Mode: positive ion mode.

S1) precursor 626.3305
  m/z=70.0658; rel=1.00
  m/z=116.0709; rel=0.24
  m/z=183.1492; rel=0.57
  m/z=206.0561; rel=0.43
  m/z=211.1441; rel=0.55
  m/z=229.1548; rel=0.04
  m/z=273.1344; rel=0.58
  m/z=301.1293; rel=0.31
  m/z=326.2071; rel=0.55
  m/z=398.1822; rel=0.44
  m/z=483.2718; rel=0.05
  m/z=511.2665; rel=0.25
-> Likely formula C31H43N7O7 ([M+H]+, ion C31H44N7O7+). (p = 0.83). Energy setting: 30.

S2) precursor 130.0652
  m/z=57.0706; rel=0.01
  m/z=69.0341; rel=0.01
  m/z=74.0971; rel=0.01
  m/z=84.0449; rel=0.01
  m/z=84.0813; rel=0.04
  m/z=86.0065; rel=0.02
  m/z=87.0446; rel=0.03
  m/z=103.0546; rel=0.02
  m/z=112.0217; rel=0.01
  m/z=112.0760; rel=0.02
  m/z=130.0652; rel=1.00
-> Precursor loses HCN to 103.0546. Composition C9H8N+; not identified further. Possibly formed in the source. Energy setting: 30.

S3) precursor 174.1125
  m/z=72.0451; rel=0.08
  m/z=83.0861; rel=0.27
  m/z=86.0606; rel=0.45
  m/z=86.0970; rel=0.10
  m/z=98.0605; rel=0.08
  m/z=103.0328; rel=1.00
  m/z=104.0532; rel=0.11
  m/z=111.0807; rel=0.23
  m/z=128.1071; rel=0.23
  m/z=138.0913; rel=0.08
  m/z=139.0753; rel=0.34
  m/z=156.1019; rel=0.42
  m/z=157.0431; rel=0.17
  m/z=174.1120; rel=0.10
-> Precursor loses H2O to 156.1019, H2O + NH3 to 139.0753, CH2O2 to 128.1071. Likely formula C8H15NO3 ([M+H]+, ion C8H16NO3+). (p = 0.81). Energy setting: 30.

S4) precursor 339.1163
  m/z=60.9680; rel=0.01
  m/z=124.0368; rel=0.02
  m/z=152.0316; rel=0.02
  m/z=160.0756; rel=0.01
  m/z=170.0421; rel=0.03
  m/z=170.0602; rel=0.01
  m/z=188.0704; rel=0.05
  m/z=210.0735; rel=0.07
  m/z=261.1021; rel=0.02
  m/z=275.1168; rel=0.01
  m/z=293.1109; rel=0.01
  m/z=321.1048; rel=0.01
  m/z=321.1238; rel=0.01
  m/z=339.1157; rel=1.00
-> Precursor loses H2O to 321.1048, CH2O2 to 293.1109, C5H7NO3 to 210.0735. Low-mass fragments fit 160.0756 C10H10NO+. Formula candidates: C13H20N2NaO7+, score 0.79. If right, neutral C13H20N2O7, [M+Na]+. Energy setting: 30.

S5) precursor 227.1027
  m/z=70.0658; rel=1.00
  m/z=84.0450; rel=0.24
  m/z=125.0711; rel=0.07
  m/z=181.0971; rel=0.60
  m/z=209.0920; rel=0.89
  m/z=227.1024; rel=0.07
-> Precursor loses H2O to 209.0920, CH2O2 to 181.0971. [M+H]+ of C10H14N2O4; a weak lead is Cyclo(Pro-Glu), O=C(O)CCC1NC(=O)C2CCCN2C1=O or something close to it. Class: Carboxylic acids and derivatives. (p = 0.58). Energy setting: 30.
Candidates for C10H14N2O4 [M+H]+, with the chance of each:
Cyclo(Pro-Glu), O=C(O)CCC1NC(=O)C2CCCN2C1=O: 58%
CC(C(=O)O)N1CC(=O)N2CCCC2C1=O: 5%
O=C(O)CCN1CC(=O)N2CCCC2C1=O: 3%
none of these: 34%

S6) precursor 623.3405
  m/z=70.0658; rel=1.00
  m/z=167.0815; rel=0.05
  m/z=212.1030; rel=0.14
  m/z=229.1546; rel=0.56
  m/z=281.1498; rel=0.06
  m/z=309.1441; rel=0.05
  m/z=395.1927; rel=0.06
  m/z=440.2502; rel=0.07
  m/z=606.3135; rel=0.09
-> Likely formula C29H46N6O9 ([M+H]+, ion C29H47N6O9+). (p = 0.74). Energy setting: 30.

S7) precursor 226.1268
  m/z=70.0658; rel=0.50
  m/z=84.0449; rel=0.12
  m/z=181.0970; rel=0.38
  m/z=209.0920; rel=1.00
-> Composition C11H17N2O3+; not identified further. What was isolated is the M+1 isotope of that ion. (p = 0.98). Energy setting: 30.

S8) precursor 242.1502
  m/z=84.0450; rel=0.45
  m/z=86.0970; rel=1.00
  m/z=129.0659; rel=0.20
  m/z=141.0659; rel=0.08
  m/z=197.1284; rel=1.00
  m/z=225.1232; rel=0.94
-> Precursor loses NH3 to 225.1232, CH3NO to 197.1284. [M+H]+ of C11H19N3O3; a weak lead is CC(C)CC1NC(=O)C(CCC(N)=O)NC1=O or something close to it. Class: Carboxylic acids and derivatives. (p = 0.64). Energy setting: 30.
Candidates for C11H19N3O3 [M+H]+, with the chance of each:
CC(C)CC1NC(=O)C(CCC(N)=O)NC1=O: 64%
3-(5-butan-2-yl-3,6-dioxopiperazin-2-yl)propanamide, CCC(C)C1NC(=O)C(CCC(N)=O)NC1=O (in silico): 3%
none of these: 33%

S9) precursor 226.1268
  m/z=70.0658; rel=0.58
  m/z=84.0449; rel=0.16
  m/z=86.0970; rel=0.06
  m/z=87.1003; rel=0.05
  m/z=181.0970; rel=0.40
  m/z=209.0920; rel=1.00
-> Composition C11H17N2O3+; not identified further. What was isolated is the M+1 isotope of that ion. (p = 0.96). Energy setting: 30.

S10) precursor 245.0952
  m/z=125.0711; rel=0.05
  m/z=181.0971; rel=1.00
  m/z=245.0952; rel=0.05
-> [M+H]+ of C10H16N2O3S; a weak lead is Cyclo(L-Pro-OMet), C[S+]([O-])CCC1NC(=O)C2CCCN2C1=O or something close to it. Class: Carboxylic acids and derivatives. (p = 0.62). Energy setting: 30.
Candidates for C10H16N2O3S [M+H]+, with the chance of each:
Cyclo(L-Pro-OMet), C[S+]([O-])CCC1NC(=O)C2CCCN2C1=O: 62%
none of these: 38%

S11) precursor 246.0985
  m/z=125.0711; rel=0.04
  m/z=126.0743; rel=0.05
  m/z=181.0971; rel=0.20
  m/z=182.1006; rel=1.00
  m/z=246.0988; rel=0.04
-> Tentative composition C10H17N2O3S+. What was isolated is the M+1 isotope of that ion. Energy setting: 30.

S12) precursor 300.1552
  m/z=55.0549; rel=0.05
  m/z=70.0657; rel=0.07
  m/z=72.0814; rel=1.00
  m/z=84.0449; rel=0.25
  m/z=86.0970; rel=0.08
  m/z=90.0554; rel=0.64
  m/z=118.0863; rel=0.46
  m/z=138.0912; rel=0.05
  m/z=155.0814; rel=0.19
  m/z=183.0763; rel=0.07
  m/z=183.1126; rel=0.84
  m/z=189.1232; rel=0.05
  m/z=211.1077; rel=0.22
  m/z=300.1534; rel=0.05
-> Likely formula C13H21N3O5 ([M+H]+, ion C13H22N3O5+). (p = 0.82). Energy setting: 30.
Candidates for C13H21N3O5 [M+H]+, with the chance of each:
CC(NC(=O)C(NC(=O)C1CCC(=O)N1)C(C)C)C(=O)O (in silico): 12%
COC(=O)CNC(=O)C(NC(=O)C1CCC(=O)N1)C(C)C (in silico): 5%
none of these: 83%

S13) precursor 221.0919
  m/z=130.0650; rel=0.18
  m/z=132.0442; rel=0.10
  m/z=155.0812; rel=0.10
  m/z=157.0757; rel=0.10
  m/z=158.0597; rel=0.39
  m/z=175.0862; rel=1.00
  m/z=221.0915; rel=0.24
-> Precursor loses CH2O2 to 175.0862, CH2O2 + H2O to 157.0757. Tentatively Oxindolylalanine, NC(CC1C(=O)Nc2ccccc21)C(=O)O (C11H12N2O3, [M+H]+). Class: Indoles and derivatives. (p = 0.64). Energy setting: 30.
Candidates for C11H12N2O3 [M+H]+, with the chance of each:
Oxindolylalanine, NC(CC1C(=O)Nc2ccccc21)C(=O)O: 64%
O=C(O)C1CC2c3ccccc3NOC2N1: 4%
2-(3-amino-2-oxo-3,4-dihydro-1H-quinolin-4-yl)acetic acid, NC1C(=O)Nc2ccccc2C1CC(=O)O: 4%
O=C(O)C1CC2(O)c3ccccc3NC2N1: 3%
none of these: 25%

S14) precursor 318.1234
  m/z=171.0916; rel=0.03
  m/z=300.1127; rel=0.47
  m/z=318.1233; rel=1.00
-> Precursor loses H2O to 300.1127. Low-mass fragments fit 171.0916 C11H11N2+. Formula candidates: C19H16N3O2+, score 0.63; C11H20N5O4S+, score 0.34. If right, neutral C19H15N3O2, [M+H]+. Energy setting: 30.

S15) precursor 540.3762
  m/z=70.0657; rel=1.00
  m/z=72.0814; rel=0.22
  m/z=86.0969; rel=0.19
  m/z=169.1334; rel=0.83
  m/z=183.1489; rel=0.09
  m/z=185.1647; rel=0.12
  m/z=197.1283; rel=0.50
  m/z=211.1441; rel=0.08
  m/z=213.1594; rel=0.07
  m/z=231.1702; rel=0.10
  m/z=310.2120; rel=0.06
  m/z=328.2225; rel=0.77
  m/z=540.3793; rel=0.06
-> Likely formula C27H49N5O6 ([M+H]+, ion C27H50N5O6+). This scan alone may not settle the call. (p = 0.89). Energy setting: 30.

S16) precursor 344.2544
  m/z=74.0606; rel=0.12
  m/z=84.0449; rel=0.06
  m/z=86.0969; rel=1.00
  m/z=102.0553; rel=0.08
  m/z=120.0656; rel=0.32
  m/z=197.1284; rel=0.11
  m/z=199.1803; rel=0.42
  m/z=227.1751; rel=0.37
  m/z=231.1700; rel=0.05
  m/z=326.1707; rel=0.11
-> [M+H]+ of C17H33N3O4; a weak lead is Leu-Ile-Val, CCC(C)C(NC(=O)C(N)CC(C)C)C(=O)NC(C(=O)O)C(C)C or something close to it. (p = 0.52). Energy setting: 30.
Candidates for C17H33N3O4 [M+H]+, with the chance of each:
Ile-Ile-Val, CCC(C)C(N)C(=O)NC(C(=O)NC(C(=O)O)C(C)C)C(C)CC: 18%
Leu-Ile-Val, CCC(C)C(NC(=O)C(N)CC(C)C)C(=O)NC(C(=O)O)C(C)C: 7%
Ile-Leu-Val, CCC(C)C(N)C(=O)NC(CC(C)C)C(=O)NC(C(=O)O)C(C)C: 7%
Leu-Leu-Val, CC(C)CC(N)C(=O)NC(CC(C)C)C(=O)NC(C(=O)O)C(C)C: 5%
none of these: 63%

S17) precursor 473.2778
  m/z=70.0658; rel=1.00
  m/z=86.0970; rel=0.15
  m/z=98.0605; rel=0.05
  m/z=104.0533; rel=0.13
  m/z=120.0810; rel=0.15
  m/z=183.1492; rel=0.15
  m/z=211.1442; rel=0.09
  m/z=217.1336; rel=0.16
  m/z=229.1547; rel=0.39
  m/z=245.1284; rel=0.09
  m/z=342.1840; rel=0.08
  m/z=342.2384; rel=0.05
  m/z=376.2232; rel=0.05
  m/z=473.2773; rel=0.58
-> Low-mass fragments fit 120.0810 C8H10N+, 98.0605 C5H8NO+. Energy setting: 30.

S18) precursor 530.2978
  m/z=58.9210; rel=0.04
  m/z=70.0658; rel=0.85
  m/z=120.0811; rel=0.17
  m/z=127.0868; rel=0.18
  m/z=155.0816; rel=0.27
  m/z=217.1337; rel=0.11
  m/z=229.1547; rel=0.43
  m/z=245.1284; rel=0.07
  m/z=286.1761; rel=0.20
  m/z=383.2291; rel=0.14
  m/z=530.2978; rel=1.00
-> [M+H]+ of C27H39N5O6; a weak lead is CCC(C)C(NC(=O)C1CCCN1C(=O)CNC(=O)C1CCCN1C(=O)C(N)Cc1ccccc1)C(=O)O or something close to it. Class: Polypeptides. (p = 0.53). Energy setting: 30.
Candidates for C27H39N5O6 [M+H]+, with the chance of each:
CCC(C)C(NC(=O)C1CCCN1C(=O)CNC(=O)C1CCCN1C(=O)C(N)Cc1ccccc1)C(=O)O: 40%
CC(C)CC(NC(=O)C1CCCN1C(=O)CNC(=O)C1CCCN1C(=O)C(N)Cc1ccccc1)C(=O)O (in silico): 4%
none of these: 56%

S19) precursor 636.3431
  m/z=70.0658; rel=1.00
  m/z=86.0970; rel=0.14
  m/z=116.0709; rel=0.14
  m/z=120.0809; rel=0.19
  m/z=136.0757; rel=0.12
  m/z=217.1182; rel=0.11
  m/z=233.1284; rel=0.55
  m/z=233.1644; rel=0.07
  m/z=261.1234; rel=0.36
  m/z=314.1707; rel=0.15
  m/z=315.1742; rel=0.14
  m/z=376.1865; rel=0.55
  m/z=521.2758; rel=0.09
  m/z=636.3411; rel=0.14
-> Likely formula C30H46N6O9 ([M+H]+, ion C30H47N6O9+). What was isolated is the M+1 isotope of that ion. (p = 0.73). Energy setting: 30.

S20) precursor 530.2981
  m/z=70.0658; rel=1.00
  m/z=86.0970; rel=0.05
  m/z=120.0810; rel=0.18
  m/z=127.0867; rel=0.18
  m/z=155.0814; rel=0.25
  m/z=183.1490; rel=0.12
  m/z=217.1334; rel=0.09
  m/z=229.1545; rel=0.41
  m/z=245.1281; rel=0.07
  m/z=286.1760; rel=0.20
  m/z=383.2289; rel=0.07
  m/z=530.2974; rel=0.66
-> [M+H]+ of C27H39N5O6; a weak lead is CCC(C)C(NC(=O)C1CCCN1C(=O)CNC(=O)C1CCCN1C(=O)C(N)Cc1ccccc1)C(=O)O or something close to it. Class: Polypeptides. (p = 0.53). Energy setting: 30.
Candidates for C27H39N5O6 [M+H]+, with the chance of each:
CCC(C)C(NC(=O)C1CCCN1C(=O)CNC(=O)C1CCCN1C(=O)C(N)Cc1ccccc1)C(=O)O: 40%
CC(C)CC(NC(=O)C1CCCN1C(=O)CNC(=O)C1CCCN1C(=O)C(N)Cc1ccccc1)C(=O)O (in silico): 4%
none of these: 56%

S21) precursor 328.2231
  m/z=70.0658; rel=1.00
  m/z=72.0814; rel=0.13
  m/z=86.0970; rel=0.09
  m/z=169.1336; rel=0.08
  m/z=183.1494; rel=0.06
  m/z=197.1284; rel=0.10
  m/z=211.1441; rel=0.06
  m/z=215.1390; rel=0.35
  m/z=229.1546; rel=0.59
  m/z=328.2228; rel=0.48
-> [M+H]+ of C16H29N3O4; a weak lead is Diprotin B, CC(C)CC(NC(=O)C1CCCN1C(=O)C(N)C(C)C)C(=O)O or something close to it. Class: Carboxylic acids and derivatives. (p = 0.52). Energy setting: 30.
Candidates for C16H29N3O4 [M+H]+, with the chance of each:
Diprotin B, CC(C)CC(NC(=O)C1CCCN1C(=O)C(N)C(C)C)C(=O)O: 30%
CCC(C)C(NC(=O)C1CCCN1C(=O)C(N)C(C)C)C(=O)O: 11%
none of these: 59%

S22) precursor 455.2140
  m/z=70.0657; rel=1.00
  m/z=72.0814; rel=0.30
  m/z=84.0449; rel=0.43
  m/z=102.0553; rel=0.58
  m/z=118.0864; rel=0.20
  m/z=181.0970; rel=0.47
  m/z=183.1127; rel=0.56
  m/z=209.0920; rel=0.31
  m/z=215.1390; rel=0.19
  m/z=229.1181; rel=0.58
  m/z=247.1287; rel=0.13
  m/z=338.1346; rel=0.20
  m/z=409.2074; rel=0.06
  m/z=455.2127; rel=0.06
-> Likely formula C20H30N4O8 ([M+H]+, ion C20H31N4O8+). Class: Polypeptides. (p = 0.87). Energy setting: 30.
Candidates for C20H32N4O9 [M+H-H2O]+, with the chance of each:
CC(C)C(NC(=O)C(CCC(=O)O)NC(=O)C1CCCN1C(=O)C(N)CCC(=O)O)C(=O)O (in silico): 10%
none of these: 90%

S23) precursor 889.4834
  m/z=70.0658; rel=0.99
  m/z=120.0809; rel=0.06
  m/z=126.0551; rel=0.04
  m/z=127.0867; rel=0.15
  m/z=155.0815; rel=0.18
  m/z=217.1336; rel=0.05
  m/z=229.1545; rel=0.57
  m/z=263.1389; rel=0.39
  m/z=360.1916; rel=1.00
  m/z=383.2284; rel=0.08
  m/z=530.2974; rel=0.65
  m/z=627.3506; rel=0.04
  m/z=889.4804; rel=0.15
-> Low-mass fragments fit 155.0815 C7H11N2O2+, 127.0867 C6H11N2O+, 120.0809 C8H10N+. Energy setting: 30.

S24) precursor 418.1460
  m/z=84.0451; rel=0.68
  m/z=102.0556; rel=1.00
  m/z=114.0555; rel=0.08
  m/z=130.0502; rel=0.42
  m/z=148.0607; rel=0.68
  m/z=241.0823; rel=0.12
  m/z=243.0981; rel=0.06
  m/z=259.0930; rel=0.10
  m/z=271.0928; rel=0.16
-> Likely formula C16H23N3O10 ([M+H]+, ion C16H24N3O10+). (p = 0.80). Energy setting: 30.

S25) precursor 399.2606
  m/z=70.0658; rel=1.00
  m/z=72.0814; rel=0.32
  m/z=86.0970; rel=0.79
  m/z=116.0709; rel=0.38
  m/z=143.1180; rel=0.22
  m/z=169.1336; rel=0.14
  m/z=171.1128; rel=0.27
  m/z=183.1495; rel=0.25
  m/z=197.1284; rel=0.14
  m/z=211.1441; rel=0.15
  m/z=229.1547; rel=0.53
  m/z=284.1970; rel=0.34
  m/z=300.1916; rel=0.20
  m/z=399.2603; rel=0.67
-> [M+H]+ of C19H34N4O5; a weak lead is CCC(C)C(NC(=O)C1CCCN1C(=O)C(NC(=O)C(C)N)C(C)C)C(=O)O or something close to it. Class: Polypeptides. (p = 0.51). Energy setting: 30.
Candidates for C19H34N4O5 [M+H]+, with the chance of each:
CCC(C)C(NC(=O)C1CCCN1C(=O)C(NC(=O)C(C)N)C(C)C)C(=O)O: 13%
CC(C)CC(NC(=O)C(C)NC(=O)C(N)C(C)C)C(=O)N1CCCC1C(=O)O (in silico): 3%
none of these: 84%

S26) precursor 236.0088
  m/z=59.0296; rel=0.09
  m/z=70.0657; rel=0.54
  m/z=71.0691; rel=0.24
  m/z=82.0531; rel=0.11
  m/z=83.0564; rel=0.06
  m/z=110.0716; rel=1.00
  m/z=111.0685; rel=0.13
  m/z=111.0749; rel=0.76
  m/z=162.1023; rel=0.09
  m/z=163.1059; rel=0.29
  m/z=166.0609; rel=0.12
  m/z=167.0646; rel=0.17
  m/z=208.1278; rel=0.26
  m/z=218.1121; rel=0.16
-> No confident match or formula. Energy setting: 30.

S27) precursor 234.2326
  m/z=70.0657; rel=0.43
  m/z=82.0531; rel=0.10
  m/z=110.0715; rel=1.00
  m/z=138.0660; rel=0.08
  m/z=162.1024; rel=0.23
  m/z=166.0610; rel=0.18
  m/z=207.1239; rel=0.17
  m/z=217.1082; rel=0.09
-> Unassigned. Energy setting: 30.

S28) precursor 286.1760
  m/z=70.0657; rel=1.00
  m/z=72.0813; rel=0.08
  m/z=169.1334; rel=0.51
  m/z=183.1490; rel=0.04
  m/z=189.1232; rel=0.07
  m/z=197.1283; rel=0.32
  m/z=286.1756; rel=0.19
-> [M+H]+ of C13H23N3O4; a weak lead is Pro-Val-Ala, CC(NC(=O)C(NC(=O)C1CCCN1)C(C)C)C(=O)O or something close to it. Class: Carboxylic acids and derivatives. (p = 0.69). Energy setting: 30.
Candidates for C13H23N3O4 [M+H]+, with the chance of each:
Pro-Val-Ala, CC(NC(=O)C(NC(=O)C1CCCN1)C(C)C)C(=O)O: 69%
none of these: 31%

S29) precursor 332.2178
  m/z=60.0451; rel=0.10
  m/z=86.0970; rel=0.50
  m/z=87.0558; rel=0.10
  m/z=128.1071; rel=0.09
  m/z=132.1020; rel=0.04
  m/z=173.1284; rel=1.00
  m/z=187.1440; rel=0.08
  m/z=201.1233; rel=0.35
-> [M+H]+ of C15H29N3O5; a weak lead is Ser-Ile-Leu, CCC(C)C(NC(=O)C(N)CO)C(=O)NC(CC(C)C)C(=O)O or something close to it. Class: Carboxylic acids and derivatives. (p = 0.51). Energy setting: 30.
Candidates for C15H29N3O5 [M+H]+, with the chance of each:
Ser-Ile-Ile, CCC(C)C(NC(=O)C(NC(=O)C(N)CO)C(C)CC)C(=O)O: 16%
Ser-Ile-Leu, CCC(C)C(NC(=O)C(N)CO)C(=O)NC(CC(C)C)C(=O)O: 10%
Ser-Leu-Leu, CC(C)CC(NC(=O)C(CC(C)C)NC(=O)C(N)CO)C(=O)O: 4%
Ser-Leu-Ile, CCC(C)C(NC(=O)C(CC(C)C)NC(=O)C(N)CO)C(=O)O: 4%
none of these: 66%
